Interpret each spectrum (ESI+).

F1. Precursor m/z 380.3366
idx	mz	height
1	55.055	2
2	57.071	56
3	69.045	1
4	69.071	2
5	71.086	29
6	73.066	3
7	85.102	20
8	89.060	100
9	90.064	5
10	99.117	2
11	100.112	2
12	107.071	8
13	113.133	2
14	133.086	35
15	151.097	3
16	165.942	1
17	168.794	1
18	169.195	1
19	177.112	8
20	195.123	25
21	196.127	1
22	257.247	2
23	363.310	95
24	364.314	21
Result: Assigned ions: 363.310 C20H43O5+, 195.123 C8H19O5+, 71.086 C5H11+, 57.071 C4H9+. [M+NH4]+ of C20H42O5; probably 3,6,9,12-Tetraoxatetracosan-1-ol, CCCCCCCCCCCCOCCOCCOCCOCCO or a near isomer. Class: Organooxygen compounds. RT 12.5 min.
Structure candidates for C20H42O5 [M+NH4]+, most likely first: 3,6,9,12-Tetraoxatetracosan-1-ol, CCCCCCCCCCCCOCCOCCOCCOCCO, p=77%; 2-[2-[2-[2-(5-methylundecoxy)ethoxy]ethoxy]ethoxy]ethanol, CCCCCCC(C)CCCCOCCOCCOCCOCCO, p=5%; not listed, p=18%

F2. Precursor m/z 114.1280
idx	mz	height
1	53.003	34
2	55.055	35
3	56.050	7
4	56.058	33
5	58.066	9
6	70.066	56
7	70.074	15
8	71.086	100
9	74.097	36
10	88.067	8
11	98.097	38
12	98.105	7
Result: Assigned ions: 98.097 C6H12N+, 71.086 C5H11+, 70.066 C4H8N+. Best ion formula, uncertain: C7H16N+. RT 12.6 min.

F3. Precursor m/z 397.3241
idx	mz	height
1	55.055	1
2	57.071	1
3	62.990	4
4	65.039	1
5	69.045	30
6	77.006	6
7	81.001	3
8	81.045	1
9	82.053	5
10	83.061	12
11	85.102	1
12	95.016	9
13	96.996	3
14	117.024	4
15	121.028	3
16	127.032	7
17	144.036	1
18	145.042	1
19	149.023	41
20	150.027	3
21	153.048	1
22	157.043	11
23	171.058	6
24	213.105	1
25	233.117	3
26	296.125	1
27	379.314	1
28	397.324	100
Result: Low-mass fragments fit 149.023 C8H5O3+, 121.028 C7H5O2+. RT 12.6 min.

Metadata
Species named by the depositors: Water
Material: drinking water passive sampler extract
Method: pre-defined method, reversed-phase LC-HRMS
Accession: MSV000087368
